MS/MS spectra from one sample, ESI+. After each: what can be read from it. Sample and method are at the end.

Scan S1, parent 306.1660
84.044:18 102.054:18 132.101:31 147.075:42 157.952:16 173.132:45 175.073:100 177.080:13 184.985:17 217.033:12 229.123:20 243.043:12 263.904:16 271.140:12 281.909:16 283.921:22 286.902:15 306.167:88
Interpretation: Composition C12H24N3O6+; not identified further. This scan alone may not settle the call. tR 0.8 min.

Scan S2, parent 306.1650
102.055:36[C4H8NO2+] 112.083:17 132.101:14[C6H14NO2+] 133.103:11[C10H13+] 144.069:9 147.080:52[C10H11O+] 174.132:17 175.071:100[C6H11N2O4+] 176.094:10[C7H14NO4+] 189.119:12 211.099:20 214.039:11 219.133:45[C9H19N2O4+ loss of C3H5NO2] 288.038:9 288.074:9 288.157:10[C12H22N3O5+ loss of H2O] 297.066:9 306.169:50[C12H24N3O6+ (precursor)]
Interpretation: C12H24N3O6+; most likely C12H23N3O6 as [M+H]+. No structure assigned. Class: Polypeptides. This scan alone may not settle the call. (p = 0.92). tR 0.8 min.
Ranked candidates for C12H23N3O6 [M+H]+: Ser-Ser-Leu, CC(C)CC(NC(=O)C(CO)NC(=O)C(N)CO)C(=O)O (30%); Ser-Ser-Ile, CCC(C)C(NC(=O)C(CO)NC(=O)C(N)CO)C(=O)O (10%); something else (60%)

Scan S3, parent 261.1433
95.047:4[C6H7O+] 101.071:10[C4H9N2O+] 113.070:10[C5H9N2O+] 132.106:6 157.088:10 169.131:4 196.147:9 197.123:27 197.146:9 198.125:16 208.105:7 219.058:13 224.935:4 237.070:15 242.132:8 242.153:7 243.135:100[C11H19N2O4+ loss of H2O] 244.139:4
Interpretation: Tentatively gamma-Glutamylleucine, CC(C)CC(NC(=O)CCC(N)C(=O)O)C(=O)O or a related isomer (C11H20N2O5, [M+H]+). This scan alone may not settle the call. (p = 0.52). tR 0.8 min.
Ranked candidates for C11H20N2O5 [M+H]+: gamma-Glutamylleucine, CC(C)CC(NC(=O)CCC(N)C(=O)O)C(=O)O (38%); something else (62%)

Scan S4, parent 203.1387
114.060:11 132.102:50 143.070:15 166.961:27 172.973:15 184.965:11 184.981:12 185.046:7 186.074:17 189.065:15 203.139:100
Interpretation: Best ion formula, uncertain: C9H19N2O3+. tR 0.8 min.

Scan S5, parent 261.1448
132.104:11[C6H14NO2+] 143.117:13[C7H15N2O+] 157.086:9[C8H13O3+] 183.049:7 197.126:30 198.130:13 215.013:3 215.139:6[C10H19N2O3+ loss of CH2O2] 220.091:7 237.059:5 240.005:8 242.148:6 243.133:100[C11H19N2O4+ loss of H2O] 243.187:7 243.231:5 244.141:5 244.189:2 261.146:13[C11H21N2O5+ (precursor)]
Interpretation: C11H21N2O5+; most likely C11H20N2O5 as [M+H]+. No structure assigned. This scan alone may not settle the call. (p = 0.80). tR 0.9 min.
Ranked candidates for C11H20N2O5 [M+H]+: gamma-Glutamylleucine, CC(C)CC(NC(=O)CCC(N)C(=O)O)C(=O)O (26%); something else (74%)

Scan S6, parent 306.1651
96.045:14[C5H6NO+] 120.081:10[C8H10N+] 128.033:9[C5H6NO3+] 129.067:15[C5H9N2O2+] 132.105:24 147.074:21 175.070:100[C6H11N2O4+] 219.128:20 232.044:10 256.931:11 261.148:23 270.144:23[C12H20N3O4+ loss of 2 H2O] 288.153:10[C12H22N3O5+ loss of H2O] 288.166:10 289.165:12 297.778:12 304.116:15 306.167:48[C12H24N3O6+ (precursor)]
Interpretation: C12H24N3O6+; most likely C12H23N3O6 as [M+H]+. No structure assigned. Class: Polypeptides. This scan alone may not settle the call. (p = 0.91). tR 0.9 min.
Ranked candidates for C12H23N3O6 [M+H]+: Ser-Ser-Leu, CC(C)CC(NC(=O)C(CO)NC(=O)C(N)CO)C(=O)O (30%); Ser-Ser-Ile, CCC(C)C(NC(=O)C(CO)NC(=O)C(N)CO)C(=O)O (10%); something else (60%)

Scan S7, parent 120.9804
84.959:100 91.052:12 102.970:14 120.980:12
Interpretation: Likely inorganic or metal-containing ion. This scan alone may not settle the call. (p = 0.78). tR 0.9 min.

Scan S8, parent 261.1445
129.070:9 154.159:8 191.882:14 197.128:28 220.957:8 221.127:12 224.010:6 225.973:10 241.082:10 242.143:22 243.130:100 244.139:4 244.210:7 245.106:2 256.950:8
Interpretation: Neutral losses: CH2O2 + H2O to 197.128. Fragments with one fitting formula: 154.159 C10H20N+. Formula: undetermined. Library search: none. tR 0.8 min.

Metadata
Organism or sample type: Homo sapiens
MS platform: maXis
Sample: material: facial skin swab; clinical group: healthy; method: C18 reverse phase, ESI positive, maXis; extract: ethanol-water 1:1
Title: Shiseido skin samples
